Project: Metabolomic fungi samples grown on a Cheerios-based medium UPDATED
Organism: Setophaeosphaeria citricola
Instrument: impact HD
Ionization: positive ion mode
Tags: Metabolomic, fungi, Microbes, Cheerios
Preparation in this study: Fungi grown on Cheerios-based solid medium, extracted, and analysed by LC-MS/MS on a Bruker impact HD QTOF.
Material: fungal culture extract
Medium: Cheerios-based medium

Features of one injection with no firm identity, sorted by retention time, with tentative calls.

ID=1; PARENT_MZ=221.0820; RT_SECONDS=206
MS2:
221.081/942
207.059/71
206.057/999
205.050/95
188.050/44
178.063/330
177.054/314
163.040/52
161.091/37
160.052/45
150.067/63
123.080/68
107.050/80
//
Likely Eugenitin, COc1cc2oc(C)cc(=O)c2c(O)c1C or a close isomer (C12H12O4, [M+H]+). (p = 0.77).
Possible structures for C12H12O4 [M+H]+ (probability): Eugenitin, COc1cc2oc(C)cc(=O)c2c(O)c1C 36%; 2,6-dimethyl-5-methoxyl-7-hydroxylchromone, COc1c(C)c(O)cc2oc(C)cc(=O)c12 6%; Isoeugenitin, COc1cc(O)c2c(=O)cc(C)oc2c1C 4%; something else 54%
Fragment ions: 177.054 C10H9O3+; 178.063 C10H10O3+•; 205.050 C11H9O4+; 206.057 C11H10O4+•; 221.081 precursor

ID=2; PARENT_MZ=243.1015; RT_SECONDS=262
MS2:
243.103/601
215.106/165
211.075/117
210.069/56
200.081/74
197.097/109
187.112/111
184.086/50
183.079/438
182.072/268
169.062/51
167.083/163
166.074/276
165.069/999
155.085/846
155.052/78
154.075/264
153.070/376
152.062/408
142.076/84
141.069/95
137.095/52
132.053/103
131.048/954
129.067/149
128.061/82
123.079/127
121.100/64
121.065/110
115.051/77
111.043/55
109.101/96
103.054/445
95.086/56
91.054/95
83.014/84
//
Mass differences fit CO to 215.106, CH4O to 211.075, C2H4O2 to 183.079. Small ions: 155.085 C12H11+, 141.069 C11H9+, 137.095 C9H13O+, 103.054 C8H7+, 91.054 C7H7+.

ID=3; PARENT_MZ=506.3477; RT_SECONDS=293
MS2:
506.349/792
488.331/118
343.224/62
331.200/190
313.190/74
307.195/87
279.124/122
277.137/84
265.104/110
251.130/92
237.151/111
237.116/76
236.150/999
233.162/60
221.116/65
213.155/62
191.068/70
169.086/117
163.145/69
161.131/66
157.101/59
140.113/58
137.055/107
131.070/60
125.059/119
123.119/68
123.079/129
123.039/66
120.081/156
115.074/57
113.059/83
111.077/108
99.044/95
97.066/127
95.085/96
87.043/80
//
Best ion formula, uncertain: C29H48NO6+.

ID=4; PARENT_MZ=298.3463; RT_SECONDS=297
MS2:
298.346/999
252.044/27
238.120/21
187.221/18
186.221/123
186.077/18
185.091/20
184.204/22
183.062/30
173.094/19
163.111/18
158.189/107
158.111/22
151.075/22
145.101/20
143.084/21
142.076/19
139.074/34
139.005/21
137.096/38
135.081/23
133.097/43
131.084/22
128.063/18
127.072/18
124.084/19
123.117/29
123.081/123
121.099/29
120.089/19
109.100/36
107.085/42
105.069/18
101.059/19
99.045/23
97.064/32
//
Best ion formula, uncertain: C20H44N+.

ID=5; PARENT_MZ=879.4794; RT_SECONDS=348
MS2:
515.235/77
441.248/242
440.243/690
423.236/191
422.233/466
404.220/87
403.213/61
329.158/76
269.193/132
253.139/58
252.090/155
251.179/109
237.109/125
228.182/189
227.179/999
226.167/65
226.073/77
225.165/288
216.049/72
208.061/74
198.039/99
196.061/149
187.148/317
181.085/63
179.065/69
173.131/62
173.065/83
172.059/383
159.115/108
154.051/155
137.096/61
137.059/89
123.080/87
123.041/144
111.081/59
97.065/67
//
The ion at 440.243 would be the monomer if this is a proton-bound dimer. Small ions: 173.131 C13H17+, 137.096 C9H13O+, 97.065 C6H9O+.

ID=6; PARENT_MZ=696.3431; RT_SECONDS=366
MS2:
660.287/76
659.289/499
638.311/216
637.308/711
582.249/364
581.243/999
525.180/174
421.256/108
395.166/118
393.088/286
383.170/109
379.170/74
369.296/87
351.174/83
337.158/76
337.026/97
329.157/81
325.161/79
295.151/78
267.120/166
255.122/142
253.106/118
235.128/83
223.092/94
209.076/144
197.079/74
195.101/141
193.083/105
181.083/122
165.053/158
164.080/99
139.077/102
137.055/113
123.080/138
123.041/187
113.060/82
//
Small ions: 113.060 C6H9O2+.

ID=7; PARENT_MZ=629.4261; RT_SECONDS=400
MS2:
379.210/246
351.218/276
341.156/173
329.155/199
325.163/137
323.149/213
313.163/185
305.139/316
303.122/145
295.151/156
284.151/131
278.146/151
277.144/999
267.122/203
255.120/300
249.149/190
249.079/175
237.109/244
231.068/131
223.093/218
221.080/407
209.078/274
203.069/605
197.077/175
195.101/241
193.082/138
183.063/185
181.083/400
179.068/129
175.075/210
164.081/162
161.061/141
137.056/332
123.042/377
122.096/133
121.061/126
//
Small ions: 122.096 C8H12N+.
